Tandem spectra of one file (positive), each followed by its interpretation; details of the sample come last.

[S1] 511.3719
83.022 / 2, 202.123 / 2, 220.133 / 1, 230.118 / 3, 248.127 / 28 (C14H18NO3+), 249.131 / 4, 266.137 / 71 (C14H20NO4+), 267.139 / 11, 268.142 / 1, 276.196 / 1, 304.193 / 2, 322.200 / 100 (C18H28NO4+), 323.201 / 18, 324.207 / 2, 340.206 / 2, 378.263 / 1, 434.323 / 14 (C26H44NO4+ loss of C2H7NO2), 435.327 / 4, 449.339 / 2, 452.337 / 11 (C26H46NO5+ loss of C2H5NO), 453.346 / 2, 470.229 / 4, 471.231 / 1, 472.232 / 3, 494.347 / 2, 495.353 / 2, 511.369 / 3 (C28H51N2O6+ precursor), 511.377 / 3 (C28H51N2O6+ precursor)
Result: Best ion formula, uncertain: C28H51N2O6+. Estimated probability 0.68. RT = 9.6 min

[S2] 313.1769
109.101 / 3 (C8H13+), 123.044 / 4 (C7H7O2+), 123.081 / 7 (C8H11O+), 145.099 / 3 (C11H13+), 147.115 / 3 (C11H15+), 161.094 / 4 (C11H13O+), 163.109 / 5, 171.080 / 5 (C12H11O+), 183.117 / 3 (C14H15+), 191.102 / 3, 194.107 / 3, 197.133 / 5 (C15H17+), 199.107 / 3, 207.117 / 9 (C16H15+), 211.111 / 3 (C15H15O+), 211.136 / 3, 212.120 / 4, 217.123 / 5 (C14H17O2+ loss of C6H8O), 225.126 / 9 (C16H17O+ loss of C4H8O2), 239.176 / 3, 253.120 / 5 (C17H17O2+ loss of C3H8O), 267.171 / 8 (C19H23O+ loss of CH2O2), 268.175 / 3, 277.157 / 3 (C20H21O+ loss of 2 H2O), 285.183 / 3 (C19H25O2+ loss of CO), 295.166 / 21 (C20H23O2+ loss of H2O), 296.169 / 6, 313.179 / 100 (C20H25O3+ precursor)
Result: Ion formula C20H25O3+; adduct and structure open. A better scan would help confirm this. Estimated probability 0.97. RT = 9.6 min

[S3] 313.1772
121.065 / 6 (C8H9O+), 123.045 / 3 (C7H7O2+), 123.081 / 3 (C8H11O+), 127.037 / 4 (C6H7O3+), 143.083 / 3, 149.060 / 3 (C9H9O2+), 149.094 / 3 (C10H13O+), 161.094 / 3 (C11H13O+), 168.036 / 4, 171.080 / 4 (C12H11O+), 173.097 / 3 (C12H13O+), 183.136 / 3 (C11H19O2+), 189.126 / 4 (C13H17O+), 191.104 / 4 (C12H15O2+), 195.117 / 3 (C15H15+), 199.110 / 3 (C14H15O+), 207.113 / 5, 209.130 / 4 (C16H17+), 211.110 / 4 (C15H15O+), 217.118 / 4, 223.110 / 3 (C16H15O+ loss of C4H10O2), 225.127 / 7 (C16H17O+ loss of C4H8O2), 249.160 / 3 (C19H21+ loss of CH2O2 + H2O), 253.122 / 6 (C17H17O2+ loss of C3H8O), 267.175 / 5 (C19H23O+ loss of CH2O2), 277.158 / 3 (C20H21O+ loss of 2 H2O), 295.165 / 22 (C20H23O2+ loss of H2O), 313.178 / 100 (C20H25O3+ precursor)
Result: Best ion formula, uncertain: C20H25O3+. Estimated probability 0.76. RT = 9.7 min

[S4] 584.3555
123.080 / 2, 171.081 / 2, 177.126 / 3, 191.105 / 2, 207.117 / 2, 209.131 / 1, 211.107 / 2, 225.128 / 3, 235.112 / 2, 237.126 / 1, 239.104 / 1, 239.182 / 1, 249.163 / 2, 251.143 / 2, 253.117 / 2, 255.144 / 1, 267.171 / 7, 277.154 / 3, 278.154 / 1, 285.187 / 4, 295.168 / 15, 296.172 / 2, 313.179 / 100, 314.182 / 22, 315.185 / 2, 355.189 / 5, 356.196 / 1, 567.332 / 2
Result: Best ion formula, uncertain: C34H48NO7+. What was isolated is the M+2 isotope of that ion. Estimated probability 0.56. RT = 9.7 min

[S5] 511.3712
202.122 / 3, 220.132 / 2, 221.115 / 1, 230.118 / 2, 248.127 / 56 (C14H18NO3+), 249.130 / 9, 266.137 / 44 (C14H20NO4+), 267.139 / 6, 304.191 / 3, 322.200 / 100 (C18H28NO4+), 323.204 / 23, 324.207 / 3, 340.212 / 2, 364.211 / 1, 378.260 / 7 (C22H36NO4+), 379.270 / 1, 382.220 / 2, 434.326 / 11 (C26H44NO4+ loss of C2H7NO2), 435.330 / 2, 494.342 / 7 (C28H48NO6+ loss of NH3), 495.357 / 4, 511.373 / 4 (C28H51N2O6+ precursor)
Result: Best ion formula, uncertain: C28H51N2O6+. Estimated probability 0.68. RT = 9.7 min

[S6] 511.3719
202.121 / 4, 220.132 / 2, 230.117 / 2, 248.127 / 58 (C14H18NO3+), 249.129 / 9, 266.137 / 49 (C14H20NO4+), 267.140 / 8, 268.143 / 2, 304.189 / 4, 322.200 / 100 (C18H28NO4+), 323.203 / 19, 324.203 / 2, 378.261 / 7 (C22H36NO4+), 379.268 / 2, 382.222 / 1, 434.324 / 16 (C26H44NO4+ loss of C2H7NO2), 435.327 / 4, 494.345 / 7 (C28H48NO6+ loss of NH3), 495.350 / 3, 511.374 / 7 (C28H51N2O6+ precursor)
Result: Best ion formula, uncertain: C28H51N2O6+. Estimated probability 0.68. RT = 9.7 min

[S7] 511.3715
202.122 / 4 (C13H16NO+), 220.132 / 3, 221.116 / 2, 230.115 / 2, 248.127 / 49 (C14H18NO3+), 249.130 / 7, 266.137 / 62 (C14H20NO4+), 267.142 / 11, 268.149 / 1, 304.189 / 4, 322.200 / 100 (C18H28NO4+), 323.202 / 23, 324.210 / 3, 378.263 / 11 (C22H36NO4+), 379.266 / 3, 434.324 / 15 (C26H44NO4+ loss of C2H7NO2), 435.332 / 5, 494.346 / 8 (C28H48NO6+ loss of NH3), 495.351 / 2, 511.374 / 7 (C28H51N2O6+ precursor)
Result: Best ion formula, uncertain: C28H51N2O6+. Estimated probability 0.68. RT = 9.7 min

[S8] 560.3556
123.080 / 2, 153.127 / 9 (C10H17O+), 163.110 / 2, 171.079 / 1, 191.105 / 1, 197.130 / 2, 207.116 / 2, 209.131 / 1, 211.109 / 2, 225.125 / 4, 237.128 / 2, 239.105 / 1, 239.179 / 1, 249.163 / 2, 251.142 / 1, 253.121 / 2, 255.134 / 2, 267.174 / 8 (C19H23O+), 277.157 / 5 (C20H21O+), 285.183 / 3, 295.168 / 22 (C20H23O2+), 296.170 / 4, 313.179 / 100 (C20H25O3+), 314.183 / 24, 315.185 / 3, 355.191 / 2, 543.330 / 3, 544.336 / 1
Result: Best ion formula, uncertain: C32H50NO7+. Estimated probability 0.65. RT = 9.7 min

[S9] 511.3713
174.128 / 1, 202.124 / 6 (C13H16NO+), 203.123 / 1, 220.133 / 4, 230.117 / 2, 248.127 / 56 (C14H18NO3+), 249.131 / 11, 250.138 / 1, 266.138 / 85 (C14H20NO4+), 267.141 / 15, 268.140 / 2, 276.195 / 1, 284.150 / 1, 304.194 / 4, 305.191 / 1, 322.200 / 100 (C18H28NO4+), 323.204 / 21, 323.245 / 1, 324.206 / 2, 378.263 / 20 (C22H36NO4+), 378.321 / 1, 379.269 / 5, 434.327 / 24 (C26H44NO4+ loss of C2H7NO2), 435.329 / 8, 436.333 / 1, 494.346 / 7 (C28H48NO6+ loss of NH3), 495.350 / 3, 511.377 / 6 (C28H51N2O6+ precursor)
Result: Best ion formula, uncertain: C28H51N2O6+. Estimated probability 0.68. RT = 9.7 min

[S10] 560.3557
123.080 / 2, 153.127 / 8 (C10H17O+), 163.113 / 1, 171.080 / 1, 191.107 / 2, 197.131 / 1, 207.116 / 2, 211.110 / 3, 225.127 / 3, 237.126 / 2, 239.106 / 1, 239.179 / 2, 249.162 / 2, 251.142 / 2, 253.123 / 3, 255.137 / 2, 267.174 / 8 (C19H23O+), 268.177 / 2, 277.157 / 5 (C20H21O+), 285.184 / 4 (C19H25O2+), 295.168 / 23 (C20H23O2+), 296.171 / 5, 313.179 / 100 (C20H25O3+), 314.182 / 26, 315.185 / 3, 355.189 / 3, 543.332 / 4 (C32H47O7+ loss of NH3), 544.334 / 1
Result: Best ion formula, uncertain: C32H50NO7+. Estimated probability 0.65. RT = 9.7 min

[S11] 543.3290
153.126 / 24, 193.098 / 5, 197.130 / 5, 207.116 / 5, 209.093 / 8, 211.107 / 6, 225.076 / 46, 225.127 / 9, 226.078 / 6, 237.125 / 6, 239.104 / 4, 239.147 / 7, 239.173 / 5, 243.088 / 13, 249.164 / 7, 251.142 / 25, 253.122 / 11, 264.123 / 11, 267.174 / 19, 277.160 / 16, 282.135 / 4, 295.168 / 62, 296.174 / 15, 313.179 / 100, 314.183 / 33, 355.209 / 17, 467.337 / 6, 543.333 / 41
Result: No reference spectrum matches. Candidate ion formulas, none certain: C30H48NaO7+ 0.15. RT = 9.7 min

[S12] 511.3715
175.114 / 2, 202.123 / 7 (C13H16NO+), 220.131 / 4 (C13H18NO2+), 221.128 / 1, 230.118 / 3, 238.140 / 1, 248.128 / 65 (C14H18NO3+), 249.132 / 10, 266.138 / 99 (C14H20NO4+), 267.142 / 16, 268.143 / 1, 276.193 / 1, 284.147 / 1, 304.191 / 6, 322.201 / 100 (C18H28NO4+), 323.203 / 23, 324.207 / 2, 378.264 / 29 (C22H36NO4+), 379.264 / 6 (C26H35O2+), 434.325 / 28 (C26H44NO4+ loss of C2H7NO2), 435.330 / 9, 436.337 / 1, 494.347 / 8 (C28H48NO6+ loss of NH3), 495.352 / 3, 511.374 / 6 (C28H51N2O6+ precursor)
Result: Best ion formula, uncertain: C28H51N2O6+. Estimated probability 0.68. RT = 9.7 min

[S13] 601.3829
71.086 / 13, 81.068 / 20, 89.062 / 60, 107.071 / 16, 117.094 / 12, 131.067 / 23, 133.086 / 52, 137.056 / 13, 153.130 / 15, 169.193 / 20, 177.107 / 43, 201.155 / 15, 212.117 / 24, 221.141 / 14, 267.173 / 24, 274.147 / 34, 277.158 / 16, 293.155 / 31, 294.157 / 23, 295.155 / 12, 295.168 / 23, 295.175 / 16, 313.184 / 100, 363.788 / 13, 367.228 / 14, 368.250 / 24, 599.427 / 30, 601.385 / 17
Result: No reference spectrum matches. No confident formula. Small ions: 169.193 C12H25+, 71.086 C5H11+. RT = 9.8 min

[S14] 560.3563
123.079 / 1, 153.126 / 8 (C10H17O+), 163.110 / 1, 173.095 / 1, 191.105 / 1, 197.132 / 1, 207.116 / 1, 209.096 / 1, 211.111 / 2, 225.126 / 3, 237.126 / 2, 239.108 / 1, 239.179 / 2, 249.163 / 2, 251.141 / 1, 253.120 / 3, 255.137 / 2, 267.174 / 8 (C19H23O+), 268.177 / 2, 277.157 / 5 (C20H21O+), 285.184 / 3, 295.169 / 22 (C20H23O2+), 296.173 / 4, 313.180 / 100 (C20H25O3+), 314.183 / 22, 315.189 / 2, 355.190 / 3, 543.333 / 4
Result: Best ion formula, uncertain: C32H50NO7+. Estimated probability 0.65. RT = 9.8 min

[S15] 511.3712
175.109 / 1, 202.120 / 3, 220.133 / 4, 230.110 / 1, 248.126 / 18 (C14H18NO3+), 249.128 / 4, 266.137 / 72 (C14H20NO4+), 267.141 / 13, 268.155 / 1, 304.186 / 7, 322.200 / 100 (C18H28NO4+), 323.203 / 27, 324.205 / 2, 378.266 / 3, 379.267 / 1, 434.327 / 12 (C26H44NO4+ loss of C2H7NO2), 435.329 / 5, 494.349 / 2, 495.359 / 1, 511.370 / 7 (C28H51N2O6+ precursor)
Result: Best ion formula, uncertain: C28H51N2O6+. Estimated probability 0.68. RT = 9.8 min

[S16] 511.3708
181.087 / 1, 202.121 / 3, 220.129 / 3, 230.115 / 2, 248.126 / 23 (C14H18NO3+), 249.127 / 2, 266.137 / 73 (C14H20NO4+), 266.203 / 1, 267.137 / 10 (C18H19O2+), 268.148 / 3, 304.190 / 7, 322.199 / 100 (C18H28NO4+), 323.203 / 21, 324.202 / 1, 378.266 / 1, 434.326 / 9 (C26H44NO4+ loss of C2H7NO2), 435.335 / 3, 511.375 / 8 (C28H51N2O6+ precursor)
Result: Best ion formula, uncertain: C28H51N2O6+. Estimated probability 0.68. RT = 9.8 min

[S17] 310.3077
81.074 / 5, 83.086 / 12 (C6H11+), 95.084 / 13 (C7H11+), 97.065 / 6 (C6H9O+), 97.101 / 13 (C7H13+), 100.077 / 5 (C5H10NO+), 109.105 / 6, 111.078 / 9 (C7H11O+), 111.119 / 10, 114.089 / 11, 121.097 / 10, 125.095 / 6 (C8H13O+), 125.133 / 7 (C9H17+), 135.116 / 15 (C10H15+), 139.109 / 6, 140.116 / 4, 142.122 / 12 (C8H16NO+), 149.129 / 13, 163.145 / 8, 170.151 / 4, 181.082 / 8, 184.173 / 5, 212.200 / 8 (C13H26NO+ loss of C7H14), 275.271 / 26 (C20H35+ loss of H2O + NH3), 293.177 / 6, 293.283 / 27 (C20H37O+ loss of NH3), 294.284 / 10, 310.308 / 100 (C20H40NO+ precursor)
Result: Probably FA 20:1 amide, C20H39NO, as [M+H]+. Estimated probability 0.75. RT = 9.8 min

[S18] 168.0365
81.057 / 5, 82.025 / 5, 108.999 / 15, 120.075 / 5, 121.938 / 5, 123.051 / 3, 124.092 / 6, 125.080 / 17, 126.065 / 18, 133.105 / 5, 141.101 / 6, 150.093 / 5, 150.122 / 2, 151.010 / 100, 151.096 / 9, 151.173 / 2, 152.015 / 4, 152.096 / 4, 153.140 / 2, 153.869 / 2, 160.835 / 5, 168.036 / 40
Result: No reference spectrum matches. Candidate ion formulas, none certain: C4H7N3NaO3+ 0.08. Mass differences fit NH3 to 151.010. RT = 9.8 min

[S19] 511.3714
181.083 / 1, 202.122 / 4, 220.134 / 3, 230.117 / 2, 248.127 / 14 (C14H18NO3+), 249.128 / 3, 266.138 / 65 (C14H20NO4+), 267.139 / 12, 268.143 / 1, 304.191 / 8, 322.067 / 1, 322.199 / 100 (C18H28NO4+), 323.203 / 22, 324.206 / 2, 434.325 / 9 (C26H44NO4+ loss of C2H7NO2), 435.330 / 3, 494.351 / 2, 511.373 / 5 (C28H51N2O6+ precursor)
Result: Best ion formula, uncertain: C28H51N2O6+. Estimated probability 0.68. RT = 9.8 min

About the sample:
Source given for the study: eudicotyledons
Mass spectrometer: Maxis II q-TOF
Preparation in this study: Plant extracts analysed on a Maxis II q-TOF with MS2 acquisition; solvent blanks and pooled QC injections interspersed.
Material: main branch
Data set: Various plant parts
